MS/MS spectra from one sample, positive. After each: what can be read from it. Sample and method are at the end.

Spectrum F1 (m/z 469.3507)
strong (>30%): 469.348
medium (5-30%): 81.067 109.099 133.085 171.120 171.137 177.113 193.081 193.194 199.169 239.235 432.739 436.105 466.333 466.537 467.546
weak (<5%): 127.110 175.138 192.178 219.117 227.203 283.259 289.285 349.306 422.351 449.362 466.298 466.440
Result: Mass differences fit C6H12O6 to 289.285. Retention 476 s.

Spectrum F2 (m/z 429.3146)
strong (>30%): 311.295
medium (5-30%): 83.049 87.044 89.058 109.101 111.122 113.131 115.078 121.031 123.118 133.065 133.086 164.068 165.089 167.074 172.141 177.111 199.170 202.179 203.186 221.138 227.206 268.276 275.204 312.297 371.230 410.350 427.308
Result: By mass alone: 113.131 C8H17+, 109.101 C8H13+, 87.044 C4H7O2+. Retention 481 s.

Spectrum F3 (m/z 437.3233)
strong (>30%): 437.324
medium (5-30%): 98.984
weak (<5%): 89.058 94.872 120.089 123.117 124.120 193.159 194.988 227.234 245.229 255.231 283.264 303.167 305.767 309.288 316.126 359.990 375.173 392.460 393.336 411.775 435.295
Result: Tentatively 2-[2-(2-hydroxyethoxy)ethoxy]ethyl (Z)-octadec-9-enoate, CCCCCCCCC=CCCCCCCCC(=O)OCCOCCOCCO or a related isomer (C24H46O5, [M+Na]+). This ion alone may not settle the call. (p = 0.53). Retention 465 s.
Assigned peaks: 123.117 = C9H15+; 193.159 = C13H21O+; 255.231 = C16H31O2+; 283.264 = C18H35O2+; 437.324 = C24H46NaO5+ precursor

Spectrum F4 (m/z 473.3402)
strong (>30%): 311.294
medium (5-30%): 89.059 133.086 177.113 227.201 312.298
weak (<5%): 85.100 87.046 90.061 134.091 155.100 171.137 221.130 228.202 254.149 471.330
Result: Best ion formula, uncertain: C28H45N2O4+. This scan alone may not settle the call. (p = 0.71). Retention 477 s.
Assigned peaks: 171.137 = C10H19O2+; 227.201 = C14H27O2+; 311.294 = C20H39O2+

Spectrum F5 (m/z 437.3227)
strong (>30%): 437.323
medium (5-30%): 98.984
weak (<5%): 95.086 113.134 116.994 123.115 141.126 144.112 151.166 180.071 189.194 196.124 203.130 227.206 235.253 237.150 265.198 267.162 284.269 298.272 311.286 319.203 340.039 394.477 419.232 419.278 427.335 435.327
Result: Best ion formula, uncertain: C24H46NaO5+. This ion alone may not settle the call. (p = 0.68). Retention 467 s.
Assigned peaks: 95.086 = C7H11+; 437.323 = C24H46NaO5+ precursor

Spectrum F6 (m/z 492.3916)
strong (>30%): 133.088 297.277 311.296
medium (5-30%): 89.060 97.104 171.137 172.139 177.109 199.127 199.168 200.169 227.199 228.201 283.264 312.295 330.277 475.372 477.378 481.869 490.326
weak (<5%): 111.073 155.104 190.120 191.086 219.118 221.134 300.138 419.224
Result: Best ion formula, uncertain: C26H54NO7+. This scan alone may not settle the call. (p = 0.73). Retention 475 s.
Assigned peaks: 171.137 = C10H19O2+; 199.168 = C12H23O2+; 227.199 = C14H27O2+; 283.264 = C18H35O2+; 297.277 = C19H37O2+

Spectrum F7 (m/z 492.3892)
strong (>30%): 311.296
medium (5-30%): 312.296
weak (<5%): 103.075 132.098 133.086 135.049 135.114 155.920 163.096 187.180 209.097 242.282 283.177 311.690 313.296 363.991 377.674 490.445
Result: Best ion formula, uncertain: C26H54NO7+. This ion alone may not settle the call. (p = 0.79). Retention 485 s.
Assigned peaks: 311.296 = C20H39O2+

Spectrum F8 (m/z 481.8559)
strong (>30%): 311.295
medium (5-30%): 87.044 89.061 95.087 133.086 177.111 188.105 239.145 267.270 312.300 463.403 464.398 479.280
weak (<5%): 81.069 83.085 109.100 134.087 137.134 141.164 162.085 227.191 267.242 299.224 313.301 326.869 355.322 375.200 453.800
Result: By mass alone: 87.044 C4H7O2+. Retention 479 s.

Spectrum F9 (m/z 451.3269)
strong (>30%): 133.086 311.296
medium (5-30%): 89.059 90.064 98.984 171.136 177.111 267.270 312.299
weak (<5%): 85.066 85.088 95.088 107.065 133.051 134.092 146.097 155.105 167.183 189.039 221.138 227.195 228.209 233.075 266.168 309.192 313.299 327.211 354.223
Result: Tentative formulas, best first: C23H47O8+ (49% of fragment height). By mass alone: 89.059 C4H9O2+. Commonly read as 89.059 (polyethylene glycol unit), though other structures fit. Retention 479 s.

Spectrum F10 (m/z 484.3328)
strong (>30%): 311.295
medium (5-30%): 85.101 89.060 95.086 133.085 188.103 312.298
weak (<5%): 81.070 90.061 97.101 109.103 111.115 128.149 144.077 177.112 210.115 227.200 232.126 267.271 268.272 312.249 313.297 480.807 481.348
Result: By mass alone: 95.086 C7H11+, 89.060 C4H9O2+, 85.101 C6H13+. Retention 477 s.

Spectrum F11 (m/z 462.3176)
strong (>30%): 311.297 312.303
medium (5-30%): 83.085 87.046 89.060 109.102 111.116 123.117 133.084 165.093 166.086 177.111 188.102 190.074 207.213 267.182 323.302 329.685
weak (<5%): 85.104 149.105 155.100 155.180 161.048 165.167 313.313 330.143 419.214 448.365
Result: By mass alone: 123.117 C9H15+, 111.116 C8H15+, 89.060 C4H9O2+, 83.085 C6H11+. Commonly read as 89.060 (polyethylene glycol unit), though other structures fit. Retention 478 s.

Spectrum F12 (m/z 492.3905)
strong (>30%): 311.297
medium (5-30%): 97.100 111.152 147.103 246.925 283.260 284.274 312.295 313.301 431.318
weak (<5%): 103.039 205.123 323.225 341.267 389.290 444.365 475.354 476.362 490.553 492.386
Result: Best ion formula, uncertain: C26H54NO7+. This ion alone may not settle the call. Retention 486 s.

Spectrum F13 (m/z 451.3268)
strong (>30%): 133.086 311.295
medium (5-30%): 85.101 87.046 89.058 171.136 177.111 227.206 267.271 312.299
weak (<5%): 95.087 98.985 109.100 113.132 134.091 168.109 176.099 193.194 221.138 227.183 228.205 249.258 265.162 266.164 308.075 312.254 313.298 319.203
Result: By mass alone: 85.101 C6H13+. Retention 480 s.

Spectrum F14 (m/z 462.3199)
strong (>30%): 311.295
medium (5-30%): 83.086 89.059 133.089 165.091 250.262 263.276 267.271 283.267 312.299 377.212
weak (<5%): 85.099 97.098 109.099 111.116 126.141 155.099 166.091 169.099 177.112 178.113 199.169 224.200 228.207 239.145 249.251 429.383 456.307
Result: Best ion formula, uncertain: C27H44NO5+. This scan alone may not settle the call. (p = 0.81). Retention 480 s.
Assigned peaks: 83.086 = C6H11+; 165.091 = C10H13O2+; 311.295 = C20H39O2+
Structure candidates for C27H40O5 [M+NH4]+, most likely first: CC1CCC2(OC1)OC1CC3C4CCC5CC(O)CCC5(C)C4C(=O)C(=O)C3(C)C1C2C, p=0.10; CC1COC2(OC3CC4C5CCC6CC(O)CCC6(C)C5CC(=O)C4(C)C3C2C)C(=O)C1, p=0.07; Nummularogenin, CC1CCC2(OC1)OC1CC3C4CCC5CC(O)C(=O)CC5(C)C4CC(=O)C3(C)C1C2C, p=0.06; something else, p=0.77

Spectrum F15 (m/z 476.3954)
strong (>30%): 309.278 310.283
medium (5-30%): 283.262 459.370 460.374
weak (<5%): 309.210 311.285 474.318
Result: The ion is C26H54NO6+. Much of the strong signal is not assigned to this ion. Retention 465 s.

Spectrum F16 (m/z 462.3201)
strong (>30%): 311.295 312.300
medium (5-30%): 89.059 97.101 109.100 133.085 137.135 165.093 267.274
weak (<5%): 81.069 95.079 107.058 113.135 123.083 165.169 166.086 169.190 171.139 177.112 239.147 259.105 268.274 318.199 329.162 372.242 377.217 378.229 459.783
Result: Best ion formula, uncertain: C27H44NO5+. This scan alone may not settle the call. (p = 0.85). Retention 479 s.
Assigned peaks: 97.101 = C7H13+; 311.295 = C20H39O2+; 378.229 = C21H32NO5+ loss of C6H12
Structure candidates for C27H40O5 [M+NH4]+, most likely first: CC1COC2(OC3CC4C5CCC6CC(O)CCC6(C)C5CC(=O)C4(C)C3C2C)C(=O)C1, p=0.12; CC1CCC2(OC1)OC1CC3C4CCC5CC(O)CCC5(C)C4C(=O)C(=O)C3(C)C1C2C, p=0.10; Nummularogenin, CC1CCC2(OC1)OC1CC3C4CCC5CC(O)C(=O)CC5(C)C4CC(=O)C3(C)C1C2C, p=0.06; CC1COC2(OC3CC4C5CC(=O)C6CC(O)CCC6(C)C5CCC4(C)C3C2C)C(=O)C1, p=0.04; something else, p=0.68

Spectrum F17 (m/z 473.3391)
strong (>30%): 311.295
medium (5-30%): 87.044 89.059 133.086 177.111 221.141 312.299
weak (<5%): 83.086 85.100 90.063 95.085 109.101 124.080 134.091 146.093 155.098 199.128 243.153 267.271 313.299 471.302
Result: Best ion formula, uncertain: C28H45N2O4+. This scan alone may not settle the call. (p = 0.79). Retention 478 s.
Assigned peaks: 87.044 = C4H7O2+; 311.295 = C20H39O2+

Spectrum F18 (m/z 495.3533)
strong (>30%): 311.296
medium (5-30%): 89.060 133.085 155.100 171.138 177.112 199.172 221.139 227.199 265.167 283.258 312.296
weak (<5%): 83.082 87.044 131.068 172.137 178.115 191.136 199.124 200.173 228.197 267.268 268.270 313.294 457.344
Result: Best ion formula, uncertain: C24H52N2O6P+. This scan alone may not settle the call. Retention 475 s.

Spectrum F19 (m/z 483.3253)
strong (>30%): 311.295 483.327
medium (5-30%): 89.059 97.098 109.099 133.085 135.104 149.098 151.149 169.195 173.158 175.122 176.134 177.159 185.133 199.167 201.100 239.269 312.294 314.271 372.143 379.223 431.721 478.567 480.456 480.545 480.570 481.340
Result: By mass alone: 169.195 C12H25+, 151.149 C11H19+, 89.059 C4H9O2+. Commonly read as 89.059 (polyethylene glycol unit), though other structures fit. Retention 482 s.

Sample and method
Source: Homo sapiens
MS platform: maXis
Study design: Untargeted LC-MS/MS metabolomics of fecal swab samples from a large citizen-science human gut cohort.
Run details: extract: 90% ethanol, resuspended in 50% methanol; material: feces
Dataset: AmericanGut3K dataset
Keywords: Fecal
